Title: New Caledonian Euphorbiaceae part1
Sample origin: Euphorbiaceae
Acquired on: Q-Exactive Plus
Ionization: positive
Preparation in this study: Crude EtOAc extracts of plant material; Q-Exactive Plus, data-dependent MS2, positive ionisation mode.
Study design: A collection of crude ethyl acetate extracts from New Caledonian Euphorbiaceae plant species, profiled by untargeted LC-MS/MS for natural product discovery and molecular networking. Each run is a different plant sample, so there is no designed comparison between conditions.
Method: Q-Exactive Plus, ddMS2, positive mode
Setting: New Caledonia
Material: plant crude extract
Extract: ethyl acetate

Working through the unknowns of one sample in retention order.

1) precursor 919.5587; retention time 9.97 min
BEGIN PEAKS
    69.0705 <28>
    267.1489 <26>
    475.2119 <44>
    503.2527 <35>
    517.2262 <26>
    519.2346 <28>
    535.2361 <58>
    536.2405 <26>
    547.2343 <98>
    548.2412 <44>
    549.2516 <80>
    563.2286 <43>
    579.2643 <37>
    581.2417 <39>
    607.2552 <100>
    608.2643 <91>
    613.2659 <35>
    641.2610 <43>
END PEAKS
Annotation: Small ions: 69.0705 C5H9+. No confident formula. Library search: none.

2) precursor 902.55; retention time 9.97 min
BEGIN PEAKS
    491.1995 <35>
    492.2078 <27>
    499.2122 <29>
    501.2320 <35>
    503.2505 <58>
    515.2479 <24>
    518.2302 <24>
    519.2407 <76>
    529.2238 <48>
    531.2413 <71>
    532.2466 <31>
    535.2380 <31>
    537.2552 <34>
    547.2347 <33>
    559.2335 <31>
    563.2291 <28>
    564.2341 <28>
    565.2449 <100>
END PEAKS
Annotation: Tentative composition C55H73N4O7+. What was isolated is the M+1 isotope of that ion.

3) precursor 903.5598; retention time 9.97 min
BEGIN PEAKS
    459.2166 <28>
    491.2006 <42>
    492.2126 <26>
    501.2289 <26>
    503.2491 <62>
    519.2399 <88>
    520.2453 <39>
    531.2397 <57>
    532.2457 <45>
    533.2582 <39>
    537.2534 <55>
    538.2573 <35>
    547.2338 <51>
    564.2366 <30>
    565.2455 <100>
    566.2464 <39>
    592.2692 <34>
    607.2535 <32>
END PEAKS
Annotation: No confident formula. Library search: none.
